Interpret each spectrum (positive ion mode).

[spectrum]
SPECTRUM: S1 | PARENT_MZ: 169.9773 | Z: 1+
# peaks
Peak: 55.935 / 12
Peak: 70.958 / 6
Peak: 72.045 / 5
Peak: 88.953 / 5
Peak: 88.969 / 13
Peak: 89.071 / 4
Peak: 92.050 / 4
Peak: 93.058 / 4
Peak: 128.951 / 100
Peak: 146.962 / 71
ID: Likely inorganic or metal-containing ion. Confidence 0.80. Eluted at 4.3 min.

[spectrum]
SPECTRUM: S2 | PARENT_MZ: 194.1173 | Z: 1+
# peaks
Peak: 58.066 / 18 <C3H8N+>
Peak: 70.942 / 3
Peak: 71.952 / 27
Peak: 107.049 / 3 <C7H7O+ loss of C4H9NO>
Peak: 111.968 / 11
Peak: 112.978 / 8
Peak: 129.979 / 5
Peak: 130.989 / 11
Peak: 135.044 / 56 <C8H7O2+ loss of C3H9N>
Peak: 194.117 / 100 <C11H16NO2+ (precursor)>
ID: Ion C11H16NO2+, likely [M]+ of C11H16NO2; structure open. Confidence 0.81. Eluted at 4.5 min.
Chance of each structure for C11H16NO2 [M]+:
- (4-carboxyphenyl)methyl-trimethylazanium, C[N+](C)(C)Cc1ccc(C(=O)O)cc1, p=0.48
- (3-carboxyphenyl)methyl-trimethylazanium, C[N+](C)(C)Cc1cccc(C(=O)O)c1, p=0.03
- other, p=0.49

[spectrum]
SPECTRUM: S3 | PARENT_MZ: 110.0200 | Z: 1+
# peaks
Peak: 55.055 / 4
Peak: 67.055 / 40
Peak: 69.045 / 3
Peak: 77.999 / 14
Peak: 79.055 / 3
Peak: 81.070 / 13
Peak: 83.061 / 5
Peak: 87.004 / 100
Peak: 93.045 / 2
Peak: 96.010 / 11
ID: Likely magnesium adduct ion: MgC2H4N3O+. This scan alone may not settle the call. Confidence 0.90. Eluted at 4.5 min.

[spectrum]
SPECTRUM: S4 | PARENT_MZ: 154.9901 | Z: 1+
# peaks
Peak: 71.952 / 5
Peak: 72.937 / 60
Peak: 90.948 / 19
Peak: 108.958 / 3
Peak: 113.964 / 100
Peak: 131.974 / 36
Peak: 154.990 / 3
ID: Likely inorganic or metal-containing ion. Confidence 0.80. Eluted at 4.6 min.

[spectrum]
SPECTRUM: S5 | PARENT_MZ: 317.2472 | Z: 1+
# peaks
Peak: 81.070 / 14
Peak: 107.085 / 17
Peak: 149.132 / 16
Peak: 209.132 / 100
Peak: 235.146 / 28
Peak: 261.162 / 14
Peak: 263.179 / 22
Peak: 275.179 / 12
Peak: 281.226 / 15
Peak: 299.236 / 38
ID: Best ion formula, uncertain: C21H33O2+. Eluted at 4.6 min.

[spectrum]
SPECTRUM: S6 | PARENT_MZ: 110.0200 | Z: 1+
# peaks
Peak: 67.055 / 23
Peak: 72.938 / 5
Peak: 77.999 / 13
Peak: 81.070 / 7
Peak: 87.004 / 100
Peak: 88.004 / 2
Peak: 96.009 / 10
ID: Likely magnesium adduct ion: MgC2H4N3O+. This scan alone may not settle the call. Confidence 0.90. Eluted at 4.7 min.

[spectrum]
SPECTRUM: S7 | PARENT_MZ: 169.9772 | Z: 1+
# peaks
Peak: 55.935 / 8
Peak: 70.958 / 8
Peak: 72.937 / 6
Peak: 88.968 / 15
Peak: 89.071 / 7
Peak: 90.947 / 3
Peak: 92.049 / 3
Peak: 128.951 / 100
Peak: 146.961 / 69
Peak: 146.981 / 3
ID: Likely inorganic or metal-containing ion. Confidence 0.80. Eluted at 4.7 min.

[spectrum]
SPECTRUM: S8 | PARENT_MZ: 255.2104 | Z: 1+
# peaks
Peak: 81.070 / 8 <C6H9+>
Peak: 109.101 / 8 <C8H13+>
Peak: 145.101 / 10 <C11H13+>
Peak: 159.117 / 13 <C12H15+ loss of C7H12>
Peak: 171.117 / 8 <C13H15+ loss of C6H12>
Peak: 173.133 / 14 <C13H17+ loss of C6H10>
Peak: 185.132 / 12 <C14H17+ loss of C5H10>
Peak: 195.138 / 23
Peak: 199.148 / 11 <C15H19+ loss of C4H8>
Peak: 255.210 / 100 <C19H27+ (precursor)>
ID: Composition C19H27+; not identified further. Confidence 0.96. Eluted at 4.8 min.

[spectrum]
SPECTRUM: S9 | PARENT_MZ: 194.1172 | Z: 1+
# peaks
Peak: 58.066 / 18 <C3H8N+>
Peak: 71.952 / 23
Peak: 111.968 / 25
Peak: 112.978 / 8
Peak: 129.979 / 7
Peak: 130.989 / 9
Peak: 133.101 / 5 <C10H13+ loss of CH3NO2>
Peak: 135.044 / 60 <C8H7O2+ loss of C3H9N>
Peak: 135.117 / 8 <C10H15+ loss of CHNO2>
Peak: 194.117 / 100 <C11H16NO2+ (precursor)>
ID: Ion C11H16NO2+, likely [M]+ of C11H16NO2; structure open. Confidence 0.80. Eluted at 4.9 min.
Chance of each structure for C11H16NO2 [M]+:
- (4-carboxyphenyl)methyl-trimethylazanium, C[N+](C)(C)Cc1ccc(C(=O)O)cc1, p=0.48
- (3-carboxyphenyl)methyl-trimethylazanium, C[N+](C)(C)Cc1cccc(C(=O)O)c1, p=0.03
- other, p=0.49

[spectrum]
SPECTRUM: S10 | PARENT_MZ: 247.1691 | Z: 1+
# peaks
Peak: 105.070 / 18 <C8H9+>
Peak: 107.086 / 17 <C8H11+>
Peak: 119.085 / 39 <C9H11+>
Peak: 133.101 / 22 <C10H13+>
Peak: 145.101 / 30 <C11H13+>
Peak: 187.148 / 49 <C14H19+ loss of C2H4O2>
Peak: 201.164 / 38 <C15H21+ loss of CH2O2>
Peak: 211.148 / 21 <C16H19+ loss of 2 H2O>
Peak: 229.159 / 20 <C16H21O+ loss of H2O>
Peak: 247.169 / 100 <C16H23O2+ (precursor)>
ID: Composition C16H23O2+; not identified further. This scan alone may not settle the call. Confidence 0.98. Eluted at 4.9 min.

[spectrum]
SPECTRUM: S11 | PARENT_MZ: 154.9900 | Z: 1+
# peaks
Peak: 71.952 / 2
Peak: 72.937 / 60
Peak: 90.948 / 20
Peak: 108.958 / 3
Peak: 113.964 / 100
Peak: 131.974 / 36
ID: Likely inorganic or metal-containing ion. Confidence 0.80. Eluted at 5.0 min.

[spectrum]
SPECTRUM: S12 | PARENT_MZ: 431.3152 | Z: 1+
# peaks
Peak: 80.948 / 91
Peak: 119.086 / 12 <C9H11+>
Peak: 145.102 / 11 <C11H13+>
Peak: 147.118 / 11 <C11H15+>
Peak: 159.117 / 21 <C12H15+>
Peak: 227.180 / 12 <C17H23+>
Peak: 395.219 / 11
Peak: 408.216 / 11
Peak: 413.304 / 100 <C27H41O3+ loss of H2O>
Peak: 414.310 / 12
ID: Best ion formula, uncertain: C27H43O4+. Confidence 0.76. Eluted at 5.0 min.

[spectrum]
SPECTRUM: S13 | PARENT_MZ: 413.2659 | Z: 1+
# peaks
Peak: 81.070 / 1
Peak: 95.085 / 1
Peak: 107.085 / 1
Peak: 145.101 / 1
Peak: 147.117 / 1
Peak: 159.117 / 1
Peak: 161.132 / 1
Peak: 373.235 / 20 <C21H34NaO4+ loss of C3H4>
Peak: 413.266 / 100 <C24H38NaO4+ (precursor)>
ID: Best ion formula, uncertain: C24H38NaO4+. Confidence 0.83. Eluted at 5.1 min.

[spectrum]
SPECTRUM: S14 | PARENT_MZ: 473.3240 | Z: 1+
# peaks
Peak: 80.948 / 34
Peak: 95.086 / 5 <C7H11+>
Peak: 133.101 / 5 <C10H13+>
Peak: 135.116 / 5 <C10H15+>
Peak: 149.096 / 18 <C10H13O+>
Peak: 173.132 / 6 <C13H17+>
Peak: 187.148 / 5 <C14H19+>
Peak: 432.251 / 5
Peak: 449.256 / 6
Peak: 473.323 / 100 <C29H45O5+ (precursor)>
ID: Composition C29H45O5+; not identified further. This scan alone may not settle the call. Confidence 0.94. Eluted at 5.2 min.

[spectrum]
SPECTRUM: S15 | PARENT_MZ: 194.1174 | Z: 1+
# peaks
Peak: 58.066 / 18 <C3H8N+>
Peak: 71.952 / 23
Peak: 111.968 / 27
Peak: 112.967 / 5
Peak: 112.978 / 7
Peak: 129.979 / 10
Peak: 130.989 / 7
Peak: 135.044 / 60 <C8H7O2+ loss of C3H9N>
Peak: 135.116 / 10 <C10H15+ loss of CHNO2>
Peak: 194.117 / 100 <C11H16NO2+ (precursor)>
ID: Ion C11H16NO2+, likely [M]+ of C11H16NO2; structure open. Confidence 0.79. Eluted at 5.3 min.
Chance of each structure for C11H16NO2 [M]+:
- (4-carboxyphenyl)methyl-trimethylazanium, C[N+](C)(C)Cc1ccc(C(=O)O)cc1, p=0.48
- (3-carboxyphenyl)methyl-trimethylazanium, C[N+](C)(C)Cc1cccc(C(=O)O)c1, p=0.03
- other, p=0.49

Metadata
Source: Rattus
Mass spectrometer: Q Exactive
Preparation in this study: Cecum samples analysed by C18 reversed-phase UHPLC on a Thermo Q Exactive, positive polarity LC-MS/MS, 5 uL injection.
Material: cecum
Method: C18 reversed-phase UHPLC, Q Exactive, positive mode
Data set: SEED - Rat Cecum
Tags: SEED, CMI, rat, cecum
Repository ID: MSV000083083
